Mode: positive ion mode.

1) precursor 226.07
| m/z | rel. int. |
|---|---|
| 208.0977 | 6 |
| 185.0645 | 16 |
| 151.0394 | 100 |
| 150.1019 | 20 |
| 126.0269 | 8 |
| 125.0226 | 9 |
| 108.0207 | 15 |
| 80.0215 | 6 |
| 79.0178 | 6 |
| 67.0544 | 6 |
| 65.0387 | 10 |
Low-mass fragments fit 79.0178 C5H3O+, 67.0544 C5H7+, 65.0387 C5H5+. RT = 8.0 min

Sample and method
Species: Homo sapiens
Acquired on: Q Exactive
Sample: method: pHILIC, Q Exactive, positive mode MS/MS; smoking: ExSmoker; material: urine; clinical group: resistant hypertension patients; extract: chloroform/methanol/water (1:3:1)
Study: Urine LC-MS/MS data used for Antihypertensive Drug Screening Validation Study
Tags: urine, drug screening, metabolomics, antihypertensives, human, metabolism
